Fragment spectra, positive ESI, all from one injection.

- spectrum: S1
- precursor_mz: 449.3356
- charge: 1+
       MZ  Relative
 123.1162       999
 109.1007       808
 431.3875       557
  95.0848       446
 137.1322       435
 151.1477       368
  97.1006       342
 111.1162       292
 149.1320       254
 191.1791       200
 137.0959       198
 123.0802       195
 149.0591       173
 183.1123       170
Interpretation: Fragments with one fitting formula: 151.1477 C11H19+, 149.1320 C11H17+, 137.1322 C10H17+, 137.0959 C9H13O+, 123.1162 C9H15+, 123.0802 C8H11O+, 111.1162 C8H15+, 109.1007 C8H13+, 97.1006 C7H13+, 95.0848 C7H11+. No confident formula. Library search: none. Elutes at 30.3 min.

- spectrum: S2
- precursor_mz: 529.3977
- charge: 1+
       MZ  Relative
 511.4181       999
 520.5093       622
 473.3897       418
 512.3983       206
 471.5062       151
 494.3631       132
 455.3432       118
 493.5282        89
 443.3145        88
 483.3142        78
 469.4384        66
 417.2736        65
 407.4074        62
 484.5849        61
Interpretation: Ion formula probably C32H53N2O4+. This scan alone may not settle the call. Elutes at 28.3 min.

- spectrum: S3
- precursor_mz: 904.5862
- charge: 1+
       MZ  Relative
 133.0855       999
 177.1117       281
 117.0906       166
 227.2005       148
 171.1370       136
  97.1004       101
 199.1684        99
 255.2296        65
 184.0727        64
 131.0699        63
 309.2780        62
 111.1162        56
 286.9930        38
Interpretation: Fragments with one fitting formula: 133.0855 C6H13O3+, 131.0699 C6H11O3+, 111.1162 C8H15+, 97.1004 C7H13+. No confident formula. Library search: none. Elutes at 29.2 min.

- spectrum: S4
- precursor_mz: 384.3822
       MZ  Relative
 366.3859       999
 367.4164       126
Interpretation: Ion formula C24H50NO2+; adduct and structure open. Elutes at 28.9 min.

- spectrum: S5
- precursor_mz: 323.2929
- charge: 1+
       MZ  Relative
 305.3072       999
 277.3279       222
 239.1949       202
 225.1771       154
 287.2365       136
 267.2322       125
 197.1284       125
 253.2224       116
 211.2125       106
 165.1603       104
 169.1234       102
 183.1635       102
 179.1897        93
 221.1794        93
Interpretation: Ion formula C21H39O2+; adduct and structure open. This scan alone may not settle the call. Some main peaks are unassigned, so the spectrum may be mixed. Elutes at 29.4 min.

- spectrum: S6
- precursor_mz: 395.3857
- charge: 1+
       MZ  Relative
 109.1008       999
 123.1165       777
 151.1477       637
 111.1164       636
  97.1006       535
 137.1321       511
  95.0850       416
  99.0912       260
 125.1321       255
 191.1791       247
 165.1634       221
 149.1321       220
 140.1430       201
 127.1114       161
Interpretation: Ion C26H51O2+, likely [M+H]+ of C26H50O2; structure open. Estimated probability 0.79. Elutes at 28.8 min.
Peak assignments: 191.1791 C14H23+; 165.1634 C12H21+; 151.1477 C11H19+; 149.1321 C11H17+; 137.1321 C10H17+; 127.1114 C8H15O+; 125.1321 C9H17+; 123.1165 C9H15+; 111.1164 C8H15+; 109.1008 C8H13+; 97.1006 C7H13+; 95.0850 C7H11+

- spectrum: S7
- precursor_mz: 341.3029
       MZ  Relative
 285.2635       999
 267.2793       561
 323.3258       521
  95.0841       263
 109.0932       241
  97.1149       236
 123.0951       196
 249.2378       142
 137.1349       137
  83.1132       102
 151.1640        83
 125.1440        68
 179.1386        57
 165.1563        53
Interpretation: Ion formula probably C21H41O3+. This scan alone may not settle the call. Elutes at 30.0 min.

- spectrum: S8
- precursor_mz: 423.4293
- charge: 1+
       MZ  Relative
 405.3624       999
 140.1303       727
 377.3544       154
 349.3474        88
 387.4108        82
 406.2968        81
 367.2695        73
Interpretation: Ion formula C27H55N2O+; adduct and structure open. This scan alone may not settle the call. Elutes at 28.6 min.

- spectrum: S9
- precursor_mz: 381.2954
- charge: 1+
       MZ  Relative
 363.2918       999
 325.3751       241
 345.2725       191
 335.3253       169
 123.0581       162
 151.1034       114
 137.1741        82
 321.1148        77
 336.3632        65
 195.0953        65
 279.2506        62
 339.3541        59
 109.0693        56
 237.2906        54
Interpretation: Ion formula probably C21H42NaO4+. This scan alone may not settle the call. Elutes at 30.3 min.

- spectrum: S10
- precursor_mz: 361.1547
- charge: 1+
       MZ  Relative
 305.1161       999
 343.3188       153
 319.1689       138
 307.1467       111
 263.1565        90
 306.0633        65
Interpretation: Ranked ion formulas (unconfirmed): C22H21N2O3+ 0.08. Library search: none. Elutes at 29.9 min.

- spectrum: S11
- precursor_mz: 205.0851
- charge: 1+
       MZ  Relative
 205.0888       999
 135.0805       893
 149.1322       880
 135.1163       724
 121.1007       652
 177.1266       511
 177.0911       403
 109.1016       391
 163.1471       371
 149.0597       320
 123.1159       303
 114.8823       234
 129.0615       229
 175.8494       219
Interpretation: Ion formula C12H13O3+; adduct and structure open. This scan alone may not settle the call. Elutes at 28.0 min.

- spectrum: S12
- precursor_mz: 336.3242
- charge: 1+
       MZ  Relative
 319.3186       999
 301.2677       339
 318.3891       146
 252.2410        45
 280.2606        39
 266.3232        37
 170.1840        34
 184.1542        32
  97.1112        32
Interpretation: Ion formula C22H42NO+; adduct and structure open. This scan alone may not settle the call. Some main peaks are unassigned, so the spectrum may be mixed. Elutes at 29.7 min.

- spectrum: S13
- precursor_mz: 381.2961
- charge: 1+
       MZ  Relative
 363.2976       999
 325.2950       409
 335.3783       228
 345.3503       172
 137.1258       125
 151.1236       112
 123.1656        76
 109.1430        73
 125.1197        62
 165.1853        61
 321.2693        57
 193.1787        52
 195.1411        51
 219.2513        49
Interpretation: Ion formula probably C21H42NaO4+. This scan alone may not settle the call. Elutes at 28.1 min.

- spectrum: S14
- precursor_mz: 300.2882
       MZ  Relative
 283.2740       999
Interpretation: Ion formula C18H38NO2+; adduct and structure open. Elutes at 29.0 min.

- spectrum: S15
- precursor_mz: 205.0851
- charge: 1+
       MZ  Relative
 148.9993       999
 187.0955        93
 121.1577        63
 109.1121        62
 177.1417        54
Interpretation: Ion formula probably C12H13O3+. This scan alone may not settle the call. Some main peaks are unassigned, so the spectrum may be mixed. Elutes at 29.1 min.

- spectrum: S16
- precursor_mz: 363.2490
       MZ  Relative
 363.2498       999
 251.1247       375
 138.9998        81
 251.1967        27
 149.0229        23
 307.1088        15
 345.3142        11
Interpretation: Tentatively Bis(2-ethylhexyl), CCCCC(CC)COC(=O)C=CC(=O)OCC(CC)CCCC (C20H36O4, [M+Na]+). Class: Fatty Acyls. Estimated probability 0.50. Elutes at 29.2 min.
Possible structures for C20H36O4 [M+Na]+ (probability): Bis(2-ethylhexyl), CCCCC(CC)COC(=O)C=CC(=O)OCC(CC)CCCC (0.50); 2-Butenedioic acid (2Z)-, dioctyl ester, CCCCCCCCOC(=O)C=CC(=O)OCCCCCCCC (0.07); bis(6-methylheptyl) (Z)-but-2-enedioate, CC(C)CCCCCOC(=O)C=CC(=O)OCCCCCC(C)C (0.03); not listed (0.40)
Peak assignments: 363.2498 precursor; 251.1967 C14H28NaO2+; 251.1247 C12H20NaO4+; 138.9998 C4H4NaO4+

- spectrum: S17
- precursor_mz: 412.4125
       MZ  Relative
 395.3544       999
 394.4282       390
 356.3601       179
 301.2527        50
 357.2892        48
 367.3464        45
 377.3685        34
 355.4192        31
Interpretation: Ion formula probably C26H54NO2+. This scan alone may not settle the call. Some main peaks are unassigned, so the spectrum may be mixed. Elutes at 29.5 min.

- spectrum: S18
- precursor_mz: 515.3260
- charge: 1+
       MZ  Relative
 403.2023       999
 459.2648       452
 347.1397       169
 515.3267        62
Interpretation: Ion C31H48O4P+, likely [M+H]+ of C31H47O4P; structure open. Estimated probability 0.85. Elutes at 30.0 min.
Peak assignments: 515.3267 precursor; 459.2648 C27H40O4P+ (loss of C4H8); 403.2023 C23H32O4P+; 347.1397 C19H24O4P+

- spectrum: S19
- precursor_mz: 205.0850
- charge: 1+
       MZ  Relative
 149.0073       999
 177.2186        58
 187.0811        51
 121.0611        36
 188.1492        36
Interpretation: Ion formula probably C12H13O3+. Some main peaks are unassigned, so the spectrum may be mixed. Elutes at 30.2 min.

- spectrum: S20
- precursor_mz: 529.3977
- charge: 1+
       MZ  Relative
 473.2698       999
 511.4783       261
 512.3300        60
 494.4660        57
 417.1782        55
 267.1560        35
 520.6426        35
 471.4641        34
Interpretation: Ion formula probably C32H53N2O4+. This ion alone may not settle the call. Some main peaks are unassigned, so the spectrum may be mixed. Elutes at 29.3 min.

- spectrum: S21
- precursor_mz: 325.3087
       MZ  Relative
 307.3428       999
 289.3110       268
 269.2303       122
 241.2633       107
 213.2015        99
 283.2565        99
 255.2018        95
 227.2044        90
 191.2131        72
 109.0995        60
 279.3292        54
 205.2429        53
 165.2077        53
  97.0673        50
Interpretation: Ion formula C21H41O2+; adduct and structure open. This scan alone may not settle the call. Some main peaks are unassigned, so the spectrum may be mixed. Elutes at 28.5 min.

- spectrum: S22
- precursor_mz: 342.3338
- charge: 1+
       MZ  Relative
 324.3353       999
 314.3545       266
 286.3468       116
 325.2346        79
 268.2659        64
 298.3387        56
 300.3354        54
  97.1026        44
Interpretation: Ion formula probably C21H44NO2+. This scan alone may not settle the call. Some main peaks are unassigned, so the spectrum may be mixed. Elutes at 29.9 min.

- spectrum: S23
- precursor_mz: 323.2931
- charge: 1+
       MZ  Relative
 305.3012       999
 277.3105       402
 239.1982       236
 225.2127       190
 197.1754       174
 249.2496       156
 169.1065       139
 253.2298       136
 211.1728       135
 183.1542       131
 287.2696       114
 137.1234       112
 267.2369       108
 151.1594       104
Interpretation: Ion formula C21H39O2+; adduct and structure open. This scan alone may not settle the call. Some main peaks are unassigned, so the spectrum may be mixed. Elutes at 28.4 min.

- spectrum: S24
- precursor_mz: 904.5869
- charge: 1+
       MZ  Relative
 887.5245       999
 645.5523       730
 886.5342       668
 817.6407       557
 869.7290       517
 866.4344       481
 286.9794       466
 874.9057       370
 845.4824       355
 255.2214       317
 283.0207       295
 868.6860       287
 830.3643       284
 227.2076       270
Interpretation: Ion formula probably C47H87NO13P+. Elutes at 28.1 min.

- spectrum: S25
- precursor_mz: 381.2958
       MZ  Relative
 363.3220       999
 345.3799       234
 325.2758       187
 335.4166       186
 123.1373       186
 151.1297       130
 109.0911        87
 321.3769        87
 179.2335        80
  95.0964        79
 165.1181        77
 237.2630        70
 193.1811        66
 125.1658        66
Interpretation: Ion formula probably C21H42NaO4+. This scan alone may not settle the call. Elutes at 29.2 min.

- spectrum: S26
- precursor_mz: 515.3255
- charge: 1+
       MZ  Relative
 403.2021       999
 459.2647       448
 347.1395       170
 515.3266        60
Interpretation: Ion C31H48O4P+, likely [M+H]+ of C31H47O4P; structure open. Estimated probability 0.85. Elutes at 29.0 min.
Peak assignments: 515.3266 precursor; 459.2647 C27H40O4P+ (loss of C4H8); 403.2021 C23H32O4P+; 347.1395 C19H24O4P+

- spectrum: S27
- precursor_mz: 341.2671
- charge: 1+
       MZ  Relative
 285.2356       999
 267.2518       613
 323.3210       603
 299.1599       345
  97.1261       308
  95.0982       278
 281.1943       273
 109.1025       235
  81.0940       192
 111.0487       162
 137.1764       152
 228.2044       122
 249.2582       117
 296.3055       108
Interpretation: Ion formula C20H37O4+; adduct and structure open. This scan alone may not settle the call. Elutes at 28.9 min.

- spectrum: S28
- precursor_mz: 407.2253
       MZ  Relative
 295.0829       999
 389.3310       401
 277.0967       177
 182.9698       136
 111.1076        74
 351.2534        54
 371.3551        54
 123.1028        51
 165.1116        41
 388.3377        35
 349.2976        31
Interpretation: Ion formula probably C20H39O4S2+. This scan alone may not settle the call. Some main peaks are unassigned, so the spectrum may be mixed. Elutes at 28.7 min.

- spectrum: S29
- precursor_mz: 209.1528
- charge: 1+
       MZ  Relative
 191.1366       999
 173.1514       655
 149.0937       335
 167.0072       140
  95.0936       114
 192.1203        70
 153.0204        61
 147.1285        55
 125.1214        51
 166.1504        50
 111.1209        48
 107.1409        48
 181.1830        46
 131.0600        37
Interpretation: Ion formula probably C13H21O2+. Some main peaks are unassigned, so the spectrum may be mixed. Elutes at 28.8 min.

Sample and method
Species: Homo sapiens
MS platform: LTQ Orbitrap Velos
Study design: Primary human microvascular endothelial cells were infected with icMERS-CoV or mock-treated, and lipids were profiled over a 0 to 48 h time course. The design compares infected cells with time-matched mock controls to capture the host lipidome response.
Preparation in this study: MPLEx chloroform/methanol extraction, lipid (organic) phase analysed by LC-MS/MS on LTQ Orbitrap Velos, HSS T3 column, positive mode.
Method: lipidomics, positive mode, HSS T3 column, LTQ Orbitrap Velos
Extract: MPLEx chloroform phase (lipids)
Material: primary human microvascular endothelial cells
Time: 12 h
Treatment: icMERS-CoV infection
Study: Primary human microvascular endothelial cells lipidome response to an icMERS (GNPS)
Tags: omics, lipidomics, MERS-CoV
